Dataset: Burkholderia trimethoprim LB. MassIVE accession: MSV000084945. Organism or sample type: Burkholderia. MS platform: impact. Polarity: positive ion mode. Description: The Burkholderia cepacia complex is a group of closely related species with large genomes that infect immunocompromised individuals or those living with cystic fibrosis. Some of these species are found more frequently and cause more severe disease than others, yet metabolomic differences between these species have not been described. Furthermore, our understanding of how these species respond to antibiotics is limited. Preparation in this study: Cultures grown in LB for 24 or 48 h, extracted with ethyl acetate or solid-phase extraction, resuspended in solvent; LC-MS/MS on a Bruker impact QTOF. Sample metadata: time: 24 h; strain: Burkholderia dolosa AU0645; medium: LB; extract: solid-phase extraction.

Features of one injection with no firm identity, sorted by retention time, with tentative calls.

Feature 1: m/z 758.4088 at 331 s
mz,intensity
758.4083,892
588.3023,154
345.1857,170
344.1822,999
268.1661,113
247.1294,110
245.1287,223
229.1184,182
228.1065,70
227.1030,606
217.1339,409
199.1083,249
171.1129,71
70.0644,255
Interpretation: Fragment formulas: 217.1339 C13H17N2O+, 70.0644 C4H8N+. Likely formula C37H55N7O10 ([M+H]+, ion C37H56N7O10+). Class: Carboxylic acids and derivatives.
Candidates for C37H55N7O10 [M+H]+, with the chance of each: CC(NC(=O)C(N)C(C)C)C(=O)N1CCCC1C(=O)NC(Cc1ccccc1)C(=O)N1CCCC1C(=O)NC(CCC(=O)O)C(=O)NC(C(=O)O)C(C)C (in silico) 22%; something else 78%

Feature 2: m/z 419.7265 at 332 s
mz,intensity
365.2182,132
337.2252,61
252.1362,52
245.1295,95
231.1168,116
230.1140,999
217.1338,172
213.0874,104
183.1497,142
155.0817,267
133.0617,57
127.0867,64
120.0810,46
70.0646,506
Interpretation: By mass alone: 155.0817 C7H11N2O2+, 127.0867 C6H11N2O+. No formula scored well. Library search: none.

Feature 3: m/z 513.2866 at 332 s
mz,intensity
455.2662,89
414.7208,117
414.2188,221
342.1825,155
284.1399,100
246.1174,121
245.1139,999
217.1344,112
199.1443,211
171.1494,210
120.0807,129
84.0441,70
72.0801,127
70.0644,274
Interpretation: By mass alone: 171.1494 C9H19N2O+, 84.0441 C4H6NO+. No formula scored well. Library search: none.

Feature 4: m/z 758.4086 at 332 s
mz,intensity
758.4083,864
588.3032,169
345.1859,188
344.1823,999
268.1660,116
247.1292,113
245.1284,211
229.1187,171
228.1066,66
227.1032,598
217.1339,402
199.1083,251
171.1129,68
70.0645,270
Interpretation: Likely formula C37H55N7O10 ([M+H]+, ion C37H56N7O10+). Class: Carboxylic acids and derivatives.
Candidates for C37H55N7O10 [M+H]+, with the chance of each: CC(NC(=O)C(N)C(C)C)C(=O)N1CCCC1C(=O)NC(Cc1ccccc1)C(=O)N1CCCC1C(=O)NC(CCC(=O)O)C(=O)NC(C(=O)O)C(C)C (in silico) 22%; something else 78%

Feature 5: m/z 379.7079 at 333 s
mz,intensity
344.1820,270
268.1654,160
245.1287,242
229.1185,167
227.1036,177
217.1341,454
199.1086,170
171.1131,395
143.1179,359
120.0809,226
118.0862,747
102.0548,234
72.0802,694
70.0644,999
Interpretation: By mass alone: 171.1131 C8H15N2O2+, 143.1179 C7H15N2O+, 118.0862 C5H12NO2+. No formula scored well. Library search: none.

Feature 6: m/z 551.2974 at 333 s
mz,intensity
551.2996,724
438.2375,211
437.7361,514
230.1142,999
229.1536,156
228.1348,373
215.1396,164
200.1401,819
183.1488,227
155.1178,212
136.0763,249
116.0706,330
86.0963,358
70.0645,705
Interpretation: By mass alone: 155.1178 C8H15N2O+, 116.0706 C5H10NO2+, 86.0963 C5H12N+. Possible markers: 86.0963 (leucine or isoleucine immonium). No formula scored well. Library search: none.

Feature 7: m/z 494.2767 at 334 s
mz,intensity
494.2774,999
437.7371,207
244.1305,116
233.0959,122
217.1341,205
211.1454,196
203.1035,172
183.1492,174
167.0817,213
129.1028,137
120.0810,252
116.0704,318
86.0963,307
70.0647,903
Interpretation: Best ion formula, uncertain: C27H36N5O4+. Another ion of the same compound would help confirm this.

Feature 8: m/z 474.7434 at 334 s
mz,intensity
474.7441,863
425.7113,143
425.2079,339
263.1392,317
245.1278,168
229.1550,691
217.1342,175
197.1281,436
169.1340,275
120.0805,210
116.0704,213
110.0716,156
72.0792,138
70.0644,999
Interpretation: By mass alone: 169.1340 C9H17N2O+, 116.0704 C5H10NO2+, 110.0716 C5H8N3+. Possible markers: 110.0716 (histidine immonium). No formula scored well. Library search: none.

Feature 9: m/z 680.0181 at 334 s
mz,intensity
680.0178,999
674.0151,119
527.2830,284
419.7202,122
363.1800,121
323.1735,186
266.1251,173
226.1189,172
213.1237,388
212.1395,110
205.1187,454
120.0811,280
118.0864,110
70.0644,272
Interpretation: By mass alone: 118.0864 C5H12NO2+. No formula scored well. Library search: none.

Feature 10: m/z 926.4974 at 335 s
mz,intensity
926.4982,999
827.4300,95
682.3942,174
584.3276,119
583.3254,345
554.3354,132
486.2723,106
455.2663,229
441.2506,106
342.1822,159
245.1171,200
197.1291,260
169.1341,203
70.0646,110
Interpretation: Best ion formula, uncertain: C45H68N9O12+.
Candidates for C45H67N9O12 [M+H]+, with the chance of each: CCC(C)C(NC(=O)C(Cc1ccccc1)NC(=O)C1CCCN1C(=O)C1CCCN1C(=O)C(N)C(C)C)C(=O)NC(CCC(N)=O)C(=O)N1CCCC1C(=O)NC(CCC(=O)O)C(=O)O 11%; CC(C)CC(NC(=O)C(Cc1ccccc1)NC(=O)C1CCCN1C(=O)C1CCCN1C(=O)C(N)C(C)C)C(=O)NC(CCC(N)=O)C(=O)N1CCCC1C(=O)NC(CCC(=O)O)C(=O)O (in silico) 3%; something else 86%

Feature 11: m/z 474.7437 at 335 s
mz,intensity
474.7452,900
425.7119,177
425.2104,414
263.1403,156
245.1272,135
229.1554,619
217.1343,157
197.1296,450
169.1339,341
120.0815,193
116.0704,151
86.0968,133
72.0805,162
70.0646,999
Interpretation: By mass alone: 169.1339 C9H17N2O+, 116.0704 C5H10NO2+, 72.0805 C4H10N+. No formula scored well. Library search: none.

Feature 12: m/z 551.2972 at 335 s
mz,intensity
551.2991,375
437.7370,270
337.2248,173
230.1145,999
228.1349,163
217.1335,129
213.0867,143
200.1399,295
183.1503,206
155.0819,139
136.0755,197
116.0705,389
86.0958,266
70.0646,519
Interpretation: By mass alone: 155.0819 C7H11N2O2+, 136.0755 C8H10NO+, 116.0705 C5H10NO2+. Possible markers: 136.0755 (tyrosine immonium). No formula scored well. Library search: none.

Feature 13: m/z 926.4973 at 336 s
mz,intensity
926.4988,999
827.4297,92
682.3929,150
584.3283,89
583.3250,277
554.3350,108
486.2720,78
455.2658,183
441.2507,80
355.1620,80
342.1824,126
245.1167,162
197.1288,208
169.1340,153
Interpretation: Best ion formula, uncertain: C45H68N9O12+.
Candidates for C45H67N9O12 [M+H]+, with the chance of each: CCC(C)C(NC(=O)C(Cc1ccccc1)NC(=O)C1CCCN1C(=O)C1CCCN1C(=O)C(N)C(C)C)C(=O)NC(CCC(N)=O)C(=O)N1CCCC1C(=O)NC(CCC(=O)O)C(=O)O 11%; CC(C)CC(NC(=O)C(Cc1ccccc1)NC(=O)C1CCCN1C(=O)C1CCCN1C(=O)C(N)C(C)C)C(=O)NC(CCC(N)=O)C(=O)N1CCCC1C(=O)NC(CCC(=O)O)C(=O)O (in silico) 3%; something else 86%

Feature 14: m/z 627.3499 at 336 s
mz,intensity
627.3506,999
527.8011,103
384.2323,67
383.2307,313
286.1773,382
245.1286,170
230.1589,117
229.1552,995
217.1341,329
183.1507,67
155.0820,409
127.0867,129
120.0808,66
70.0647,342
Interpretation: Tentatively Isoleucine, L-prolyl-phenylalanyl-prolylglycyl-prolyl-, CCC(C)C(NC(=O)C1CCCN1C(=O)CNC(=O)C1CCCN1C(=O)C(Cc1ccccc1)NC(=O)C1CCCN1)C(=O)O or a related isomer (C32H46N6O7, [M+H]+). Class: Polypeptides.
Candidates for C32H46N6O7 [M+H]+, with the chance of each: Isoleucine, L-prolyl-phenylalanyl-prolylglycyl-prolyl-, CCC(C)C(NC(=O)C1CCCN1C(=O)CNC(=O)C1CCCN1C(=O)C(Cc1ccccc1)NC(=O)C1CCCN1)C(=O)O 70%; CC(C)CC(NC(=O)C1CCCN1C(=O)CNC(=O)C1CCCN1C(=O)C(Cc1ccccc1)NC(=O)C1CCCN1)C(=O)O (in silico) 3%; something else 27%

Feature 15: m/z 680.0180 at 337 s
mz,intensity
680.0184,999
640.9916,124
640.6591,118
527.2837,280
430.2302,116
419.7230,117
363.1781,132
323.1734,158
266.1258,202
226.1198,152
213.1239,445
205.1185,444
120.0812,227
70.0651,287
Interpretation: By mass alone: 70.0651 C4H8N+. Possible markers: 70.0651 (proline immonium). No formula scored well. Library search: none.

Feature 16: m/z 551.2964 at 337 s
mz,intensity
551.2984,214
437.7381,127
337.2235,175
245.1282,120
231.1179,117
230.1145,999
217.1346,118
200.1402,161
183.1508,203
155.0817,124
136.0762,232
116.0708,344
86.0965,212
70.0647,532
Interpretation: By mass alone: 136.0762 C8H10NO+, 116.0708 C5H10NO2+, 70.0647 C4H8N+. Possible markers: 136.0762 (tyrosine immonium), 70.0647 (proline immonium). No formula scored well. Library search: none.

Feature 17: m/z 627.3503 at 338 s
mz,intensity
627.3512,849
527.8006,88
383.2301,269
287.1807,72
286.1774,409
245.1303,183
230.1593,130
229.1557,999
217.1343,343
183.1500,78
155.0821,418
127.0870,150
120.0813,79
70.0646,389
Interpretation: Ion formula C32H47N6O7+; adduct and structure open. Class: Polypeptides.

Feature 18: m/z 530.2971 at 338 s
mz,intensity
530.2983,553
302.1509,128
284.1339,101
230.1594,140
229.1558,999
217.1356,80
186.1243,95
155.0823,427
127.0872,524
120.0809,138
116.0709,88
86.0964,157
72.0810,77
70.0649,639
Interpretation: Likely formula C27H39N5O6 ([M+H]+, ion C27H40N5O6+). Class: Polypeptides.
Candidates for C27H39N5O6 [M+H]+, with the chance of each: CCC(C)C(NC(=O)C1CCCN1C(=O)C(Cc1ccccc1)NC(=O)C1CCCN1C(=O)CN)C(=O)O 49%; CC(C)CC(NC(=O)C1CCCN1C(=O)C(Cc1ccccc1)NC(=O)C1CCCN1C(=O)CN)C(=O)O 21%; something else 30%

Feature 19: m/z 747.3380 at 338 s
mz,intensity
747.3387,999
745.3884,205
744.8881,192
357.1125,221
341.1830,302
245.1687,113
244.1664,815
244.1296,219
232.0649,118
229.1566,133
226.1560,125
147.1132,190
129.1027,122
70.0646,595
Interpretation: By mass alone: 147.1132 C6H15N2O2+, 129.1027 C6H13N2O+, 70.0646 C4H8N+. Possible markers: 70.0646 (proline immonium). No formula scored well. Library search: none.

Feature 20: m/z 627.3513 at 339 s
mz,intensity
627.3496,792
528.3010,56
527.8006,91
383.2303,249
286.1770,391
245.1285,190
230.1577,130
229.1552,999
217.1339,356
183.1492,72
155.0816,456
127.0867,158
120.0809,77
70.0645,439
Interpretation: Fragment formulas: 286.1770 C13H24N3O4+, 229.1552 C11H21N2O3+, 155.0816 C7H11N2O2+, 70.0645 C4H8N+. Tentatively Isoleucine, L-prolyl-phenylalanyl-prolylglycyl-prolyl-, CCC(C)C(NC(=O)C1CCCN1C(=O)CNC(=O)C1CCCN1C(=O)C(Cc1ccccc1)NC(=O)C1CCCN1)C(=O)O or a related isomer (C32H46N6O7, [M+H]+). Class: Polypeptides.
Candidates for C32H46N6O7 [M+H]+, with the chance of each: Isoleucine, L-prolyl-phenylalanyl-prolylglycyl-prolyl-, CCC(C)C(NC(=O)C1CCCN1C(=O)CNC(=O)C1CCCN1C(=O)C(Cc1ccccc1)NC(=O)C1CCCN1)C(=O)O 68%; something else 32%

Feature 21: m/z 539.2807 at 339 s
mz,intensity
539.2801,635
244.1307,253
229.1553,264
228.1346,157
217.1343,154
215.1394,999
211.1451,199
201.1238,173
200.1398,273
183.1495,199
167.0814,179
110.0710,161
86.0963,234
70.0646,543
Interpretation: By mass alone: 167.0814 C8H11N2O2+, 110.0710 C5H8N3+, 86.0963 C5H12N+. Possible markers: 110.0710 (histidine immonium), 86.0963 (leucine or isoleucine immonium). No formula scored well. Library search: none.

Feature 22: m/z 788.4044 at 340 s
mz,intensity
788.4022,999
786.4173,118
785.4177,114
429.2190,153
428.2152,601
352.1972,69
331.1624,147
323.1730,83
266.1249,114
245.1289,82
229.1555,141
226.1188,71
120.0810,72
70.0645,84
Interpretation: No formula scored well. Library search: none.

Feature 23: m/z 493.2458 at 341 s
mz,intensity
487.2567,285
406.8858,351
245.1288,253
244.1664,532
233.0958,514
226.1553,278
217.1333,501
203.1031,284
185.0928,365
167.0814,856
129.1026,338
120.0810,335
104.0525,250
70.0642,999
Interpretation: By mass alone: 167.0814 C8H11N2O2+, 129.1026 C6H13N2O+. No formula scored well. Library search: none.

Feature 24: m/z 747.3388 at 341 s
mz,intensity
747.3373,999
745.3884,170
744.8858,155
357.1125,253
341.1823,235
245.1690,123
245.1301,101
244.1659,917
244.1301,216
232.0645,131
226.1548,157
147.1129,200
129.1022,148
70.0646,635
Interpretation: By mass alone: 147.1129 C6H15N2O2+, 129.1022 C6H13N2O+. No formula scored well. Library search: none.

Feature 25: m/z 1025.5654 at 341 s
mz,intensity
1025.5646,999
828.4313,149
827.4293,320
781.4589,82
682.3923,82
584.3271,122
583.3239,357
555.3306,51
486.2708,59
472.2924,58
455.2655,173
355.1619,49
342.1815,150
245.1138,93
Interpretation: No formula scored well. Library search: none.

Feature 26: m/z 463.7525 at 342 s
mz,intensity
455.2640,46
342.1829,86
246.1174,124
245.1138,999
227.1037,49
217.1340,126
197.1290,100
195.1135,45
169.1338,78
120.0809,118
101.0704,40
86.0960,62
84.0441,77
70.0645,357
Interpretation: By mass alone: 169.1338 C9H17N2O+, 86.0960 C5H12N+, 84.0441 C4H6NO+. No formula scored well. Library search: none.

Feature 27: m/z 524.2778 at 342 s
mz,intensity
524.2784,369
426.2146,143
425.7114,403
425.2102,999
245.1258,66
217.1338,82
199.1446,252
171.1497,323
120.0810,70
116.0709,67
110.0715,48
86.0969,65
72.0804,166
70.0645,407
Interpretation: By mass alone: 171.1497 C9H19N2O+, 116.0709 C5H10NO2+, 72.0804 C4H10N+. No formula scored well. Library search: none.

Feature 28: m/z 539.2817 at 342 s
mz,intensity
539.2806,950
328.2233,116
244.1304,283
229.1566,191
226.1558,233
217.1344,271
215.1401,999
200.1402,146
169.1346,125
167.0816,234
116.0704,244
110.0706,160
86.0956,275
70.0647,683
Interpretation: By mass alone: 167.0816 C8H11N2O2+, 116.0704 C5H10NO2+, 70.0647 C4H8N+. Possible markers: 70.0647 (proline immonium). No formula scored well. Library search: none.

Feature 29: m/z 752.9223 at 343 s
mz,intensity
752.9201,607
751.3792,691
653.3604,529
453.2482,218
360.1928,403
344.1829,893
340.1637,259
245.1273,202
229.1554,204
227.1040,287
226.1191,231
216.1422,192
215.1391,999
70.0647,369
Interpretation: By mass alone: 70.0647 C4H8N+. Possible markers: 70.0647 (proline immonium). No formula scored well. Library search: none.
